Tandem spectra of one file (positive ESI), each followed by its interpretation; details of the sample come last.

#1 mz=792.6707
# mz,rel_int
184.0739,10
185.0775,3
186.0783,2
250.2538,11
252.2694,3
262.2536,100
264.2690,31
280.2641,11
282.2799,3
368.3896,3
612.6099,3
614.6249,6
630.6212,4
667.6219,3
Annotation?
A weak lead: HexCer 42:2;O2, C48H91NO8, [M+H-H2O]+. Elutes at 23.7 min.
Annotated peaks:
250.2538: C17H32N+
262.2536: C18H32N+
264.2690: C18H34N+
280.2641: C18H34NO+
614.6249: C42H80NO+

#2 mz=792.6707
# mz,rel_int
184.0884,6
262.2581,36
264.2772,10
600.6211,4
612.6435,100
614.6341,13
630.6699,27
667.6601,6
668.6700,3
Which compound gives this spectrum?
A weak lead: HexCer 42:2;O2, C48H91NO8, [M+H-H2O]+. This scan alone may not settle the call. Elutes at 23.7 min.
Annotated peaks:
612.6435: C43H82N+
667.6601: C43H87O4+

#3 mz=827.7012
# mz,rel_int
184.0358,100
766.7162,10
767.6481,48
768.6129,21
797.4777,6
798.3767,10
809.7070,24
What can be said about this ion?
Best ion formula, uncertain: C48H96N2O6P+. This scan alone may not settle the call. Elutes at 23.8 min.

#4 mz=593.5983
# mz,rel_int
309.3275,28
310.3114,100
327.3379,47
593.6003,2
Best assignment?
Likely CCCCCCCCCCCCCCCCCC(=O)NCCNC(=O)CCCCCCCCCCCCCCCCC or a close isomer (C38H76N2O2, [M+H]+). Class: Fatty Acyls. Elutes at 23.9 min.
Annotated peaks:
309.3275: C20H41N2+
310.3114: C20H40NO+
327.3379: C20H43N2O+
593.6003: C38H77N2O2+ precursor
Candidates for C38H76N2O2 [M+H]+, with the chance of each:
CCCCCCCCCCCCCCCCCC(=O)NCCNC(=O)CCCCCCCCCCCCCCCCC: 0.75
other: 0.25

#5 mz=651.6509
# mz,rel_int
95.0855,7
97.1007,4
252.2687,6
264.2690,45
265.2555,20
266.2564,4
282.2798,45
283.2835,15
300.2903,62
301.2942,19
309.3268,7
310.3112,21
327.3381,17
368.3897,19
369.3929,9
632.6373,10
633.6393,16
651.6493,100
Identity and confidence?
Likely inorganic or metal-containing ion. This scan alone may not settle the call. Elutes at 23.9 min.

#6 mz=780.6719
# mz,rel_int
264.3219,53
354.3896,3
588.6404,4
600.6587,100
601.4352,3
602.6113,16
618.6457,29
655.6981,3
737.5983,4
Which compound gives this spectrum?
Ion C47H90NO7+, likely [M+H-H2O]+ of C47H91NO8; structure open. Class: Sphingolipids. This scan alone may not settle the call. Elutes at 24.0 min.

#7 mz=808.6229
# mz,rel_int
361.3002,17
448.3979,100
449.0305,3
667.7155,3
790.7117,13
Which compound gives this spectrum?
The ion is C47H87NO7P+. This scan alone may not settle the call. Elutes at 24.1 min.

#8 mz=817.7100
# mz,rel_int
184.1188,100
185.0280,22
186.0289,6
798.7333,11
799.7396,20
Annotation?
Best ion formula, uncertain: C47H96N2O6P+. The selected precursor is its M+2 isotope peak. Elutes at 24.2 min.

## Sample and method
Organism or sample type: Homo sapiens
Mass spectrometer: LTQ Velos ETD
Material: blood plasma
Method: LC-MS/MS lipidomics, positive mode
Study: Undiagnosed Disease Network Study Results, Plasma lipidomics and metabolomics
